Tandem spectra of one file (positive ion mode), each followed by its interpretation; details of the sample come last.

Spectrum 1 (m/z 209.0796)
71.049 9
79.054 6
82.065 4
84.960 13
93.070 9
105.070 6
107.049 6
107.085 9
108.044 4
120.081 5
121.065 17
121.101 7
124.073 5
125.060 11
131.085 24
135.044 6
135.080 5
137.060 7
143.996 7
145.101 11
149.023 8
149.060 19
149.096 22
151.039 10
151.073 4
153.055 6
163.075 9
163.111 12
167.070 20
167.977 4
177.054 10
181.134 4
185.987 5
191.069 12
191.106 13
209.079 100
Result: Losses from the precursor: H2O to 191.069, CH4O to 177.054, C2H2O to 167.070, C2H4O2 to 149.060. Fragments with one fitting formula: 167.070 C9H11O3+, 153.055 C8H9O3+, 149.096 C10H13O+, 137.060 C8H9O2+, 135.080 C9H11O+, 131.085 C10H11+, 125.060 C7H9O2+, 121.065 C8H9O+, 107.085 C8H11+, 107.049 C7H7O+, 105.070 C8H9+, 93.070 C7H9+, 79.054 C6H7+, 71.049 C4H7O+. tR 158 s.

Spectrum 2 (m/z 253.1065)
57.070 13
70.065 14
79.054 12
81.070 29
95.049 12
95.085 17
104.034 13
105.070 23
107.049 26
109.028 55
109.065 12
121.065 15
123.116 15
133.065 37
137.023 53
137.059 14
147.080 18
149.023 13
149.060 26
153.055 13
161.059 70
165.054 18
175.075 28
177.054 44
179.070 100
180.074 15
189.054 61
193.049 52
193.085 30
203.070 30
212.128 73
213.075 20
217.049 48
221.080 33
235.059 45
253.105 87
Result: Losses from the precursor: CH4O to 221.080, C2H4O2 to 193.085, C5H8O4 to 121.065, C6H10O4 to 107.049. Fragments with one fitting formula: 153.055 C8H9O3+, 123.116 C9H15+, 121.065 C8H9O+, 109.065 C7H9O+, 109.028 C6H5O2+, 107.049 C7H7O+, 105.070 C8H9+, 104.034 C3H6NO3+, 95.085 C7H11+, 95.049 C6H7O+, 81.070 C6H9+, 79.054 C6H7+, 70.065 C4H8N+, 57.070 C4H9+. tR 148 s.

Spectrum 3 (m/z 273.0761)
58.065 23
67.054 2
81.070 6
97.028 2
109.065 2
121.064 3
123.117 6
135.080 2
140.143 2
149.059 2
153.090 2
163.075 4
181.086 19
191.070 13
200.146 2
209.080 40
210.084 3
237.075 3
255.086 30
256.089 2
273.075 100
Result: C15H13O5+; most likely C15H12O5 as [M+H]+. No structure assigned. tR 149 s.

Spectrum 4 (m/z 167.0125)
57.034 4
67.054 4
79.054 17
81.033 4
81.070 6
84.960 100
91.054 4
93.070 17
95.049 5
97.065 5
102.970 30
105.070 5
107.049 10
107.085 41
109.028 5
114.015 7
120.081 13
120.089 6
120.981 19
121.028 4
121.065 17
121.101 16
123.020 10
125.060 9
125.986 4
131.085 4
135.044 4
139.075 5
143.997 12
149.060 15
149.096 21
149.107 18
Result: Reads as inorganic or metal-containing ion. This scan alone may not settle the call. tR 156 s.

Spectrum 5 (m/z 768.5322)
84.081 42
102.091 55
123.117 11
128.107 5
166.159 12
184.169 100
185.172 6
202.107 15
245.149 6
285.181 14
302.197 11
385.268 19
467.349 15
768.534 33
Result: Fragments with one fitting formula: 166.159 C11H20N+, 128.107 C7H14NO+, 123.117 C9H15+, 102.091 C5H12NO+, 84.081 C5H10N+. Possible markers: 84.081 (lysine or pipecolate immonium). tR 155 s.

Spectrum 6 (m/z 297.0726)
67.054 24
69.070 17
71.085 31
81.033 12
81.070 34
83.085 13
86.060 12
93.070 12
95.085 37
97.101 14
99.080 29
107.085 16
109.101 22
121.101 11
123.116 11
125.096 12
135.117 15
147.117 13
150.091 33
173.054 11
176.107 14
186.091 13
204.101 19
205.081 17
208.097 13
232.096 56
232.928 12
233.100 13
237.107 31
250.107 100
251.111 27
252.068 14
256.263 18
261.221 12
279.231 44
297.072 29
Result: Best ion formula, uncertain: C15H14NaO5+. This scan alone may not settle the call. Some main peaks are unassigned, so the spectrum may be mixed. tR 152 s.

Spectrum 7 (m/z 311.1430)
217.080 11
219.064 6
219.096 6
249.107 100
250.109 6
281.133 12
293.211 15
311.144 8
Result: C10H20N6NaO4+; most likely C10H20N6O4 as [M+Na]+. No structure assigned. Another ion of the same compound would help confirm this. tR 153 s.
Assigned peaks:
- 311.144: precursor
- 281.133: C9H18N6NaO3+
- 249.107: C8H14N6NaO2+
- 219.096: C7H12N6NaO+

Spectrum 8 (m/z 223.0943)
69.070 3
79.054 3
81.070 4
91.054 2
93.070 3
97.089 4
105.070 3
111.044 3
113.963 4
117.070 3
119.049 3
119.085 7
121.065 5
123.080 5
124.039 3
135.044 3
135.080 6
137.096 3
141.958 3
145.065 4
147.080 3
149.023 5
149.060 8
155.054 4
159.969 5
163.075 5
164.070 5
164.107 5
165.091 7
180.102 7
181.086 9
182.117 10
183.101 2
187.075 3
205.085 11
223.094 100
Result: Best ion formula, uncertain: C10H16NaO4+. This scan alone may not settle the call. tR 153 s.
Assigned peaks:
- 223.094: precursor
- 183.101: C10H15O3+
- 181.086: C10H13O3+
- 165.091: C10H13O2+
- 163.075: C10H11O2+
- 149.060: C9H9O2+
- 147.080: C10H11O+
- 145.065: C10H9O+
- 137.096: C9H13O+
- 135.080: C9H11O+
- 135.044: C8H7O2+
- 123.080: C8H11O+
- 121.065: C8H9O+
- 119.085: C9H11+
- 119.049: C8H7O+
- 117.070: C9H9+
- 111.044: C6H7O2+
- 105.070: C8H9+
- 93.070: C7H9+
- 91.054: C7H7+
- 81.070: C6H9+
- 79.054: C6H7+
- 69.070: C5H9+

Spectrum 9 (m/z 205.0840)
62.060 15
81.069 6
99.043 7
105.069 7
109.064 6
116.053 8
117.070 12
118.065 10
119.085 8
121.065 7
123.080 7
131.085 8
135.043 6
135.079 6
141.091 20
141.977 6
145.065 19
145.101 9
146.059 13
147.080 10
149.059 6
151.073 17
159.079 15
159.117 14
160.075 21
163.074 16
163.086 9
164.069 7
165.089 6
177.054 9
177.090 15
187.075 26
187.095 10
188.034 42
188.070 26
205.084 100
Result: Best ion formula, uncertain: C10H14NaO3+. This scan alone may not settle the call. tR 154 s.

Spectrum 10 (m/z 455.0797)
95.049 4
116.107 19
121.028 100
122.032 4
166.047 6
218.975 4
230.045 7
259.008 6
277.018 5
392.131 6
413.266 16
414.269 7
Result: Fragments with one fitting formula: 116.107 C6H14NO+. Ranked ion formulas (unconfirmed): C13H20N4O12P+, score 0.21. tR 149 s.

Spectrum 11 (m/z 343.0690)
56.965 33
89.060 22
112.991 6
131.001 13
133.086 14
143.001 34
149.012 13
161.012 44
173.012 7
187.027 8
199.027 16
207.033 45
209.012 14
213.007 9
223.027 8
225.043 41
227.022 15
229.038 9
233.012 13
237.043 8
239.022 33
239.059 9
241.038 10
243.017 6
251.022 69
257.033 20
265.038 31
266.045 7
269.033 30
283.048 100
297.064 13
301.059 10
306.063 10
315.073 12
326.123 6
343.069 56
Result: Reads as metal adduct ion. tR 150 s.

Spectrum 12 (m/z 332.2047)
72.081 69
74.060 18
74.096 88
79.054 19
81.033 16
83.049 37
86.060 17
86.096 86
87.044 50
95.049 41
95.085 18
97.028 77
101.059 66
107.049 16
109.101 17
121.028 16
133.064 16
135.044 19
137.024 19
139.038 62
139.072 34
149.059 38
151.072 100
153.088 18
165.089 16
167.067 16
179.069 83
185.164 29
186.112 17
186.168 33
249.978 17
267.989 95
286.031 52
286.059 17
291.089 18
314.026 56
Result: Best ion formula, uncertain: C16H30NO6+. This scan alone may not settle the call. tR 154 s.
Assigned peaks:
- 186.112: C9H16NO3+
- 179.069: C10H11O3+
- 149.059: C9H9O2+
- 139.038: C7H7O3+
- 137.024: C7H5O3+
- 135.044: C8H7O2+
- 133.064: C9H9O+
- 121.028: C7H5O2+
- 109.101: C8H13+
- 107.049: C7H7O+
- 101.059: C5H9O2+
- 97.028: C5H5O2+
- 95.085: C7H11+
- 95.049: C6H7O+
- 87.044: C4H7O2+
- 83.049: C5H7O+
- 81.033: C5H5O+
- 79.054: C6H7+

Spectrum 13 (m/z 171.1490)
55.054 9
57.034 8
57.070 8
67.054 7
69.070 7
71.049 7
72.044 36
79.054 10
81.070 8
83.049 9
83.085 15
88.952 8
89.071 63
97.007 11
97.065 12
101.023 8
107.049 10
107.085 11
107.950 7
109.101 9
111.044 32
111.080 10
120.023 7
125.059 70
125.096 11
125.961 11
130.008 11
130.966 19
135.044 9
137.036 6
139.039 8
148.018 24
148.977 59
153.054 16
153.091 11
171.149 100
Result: Composition C9H19N2O+; not identified further. This scan alone may not settle the call. tR 155 s.

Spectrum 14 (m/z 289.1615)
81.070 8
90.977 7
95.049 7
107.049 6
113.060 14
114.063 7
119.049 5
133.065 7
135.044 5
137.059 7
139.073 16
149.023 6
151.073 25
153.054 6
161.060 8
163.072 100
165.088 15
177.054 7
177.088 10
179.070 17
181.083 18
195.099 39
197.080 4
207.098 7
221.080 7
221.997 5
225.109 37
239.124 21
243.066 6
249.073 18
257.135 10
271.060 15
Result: C10H21N6O4+; most likely C10H20N6O4 as [M+H]+. No structure assigned. tR 150 s.

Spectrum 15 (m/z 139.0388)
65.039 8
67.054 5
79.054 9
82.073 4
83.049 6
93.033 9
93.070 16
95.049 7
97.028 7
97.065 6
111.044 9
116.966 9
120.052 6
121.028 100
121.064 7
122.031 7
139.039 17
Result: C7H7O3+; most likely C7H6O3 as [M+H]+. No structure assigned. tR 147 s.
Chance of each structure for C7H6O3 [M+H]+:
- 0.07 3-(furan-2-yl)prop-2-enoic acid, O=C(O)C=Cc1ccco1
- 0.05 5-(2-oxopropylidene)furan-2-one, CC(=O)C=C1C=CC(=O)O1
- 0.88 other
Assigned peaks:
- 139.039: precursor
- 121.028: C7H5O2+
- 111.044: C6H7O2+
- 97.028: C5H5O2+
- 95.049: C6H7O+
- 93.033: C6H5O+
- 83.049: C5H7O+
- 67.054: C5H7+
- 65.039: C5H5+

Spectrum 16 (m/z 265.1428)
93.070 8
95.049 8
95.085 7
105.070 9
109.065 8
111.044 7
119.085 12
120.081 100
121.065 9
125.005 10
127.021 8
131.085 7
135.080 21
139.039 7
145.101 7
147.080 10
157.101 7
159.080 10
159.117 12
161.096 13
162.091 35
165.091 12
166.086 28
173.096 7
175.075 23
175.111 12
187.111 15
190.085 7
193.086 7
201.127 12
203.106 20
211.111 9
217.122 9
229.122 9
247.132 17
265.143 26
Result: Losses from the precursor: H2O to 247.132, CH2O2 + H2O to 201.127, C6H10O4 to 119.085. Fragments with one fitting formula: 159.117 C12H15+, 157.101 C12H13+, 145.101 C11H13+, 139.039 C7H7O3+, 135.080 C9H11O+, 131.085 C10H11+, 121.065 C8H9O+, 120.081 C8H10N+, 119.085 C9H11+, 111.044 C6H7O2+, 109.065 C7H9O+, 105.070 C8H9+, 95.085 C7H11+, 95.049 C6H7O+, 93.070 C7H9+. Possible markers: 120.081 (phenylalanine immonium). tR 152 s.

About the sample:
Species: Alternaria
Instrument: Q Exactive
Extract: ethyl acetate
Time: 3 weeks
Material: fungal culture extract
Method: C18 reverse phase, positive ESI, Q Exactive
Dataset: Chemical and Genetic Fungal Diversity
Tags: LCMS, ALTERNARIA
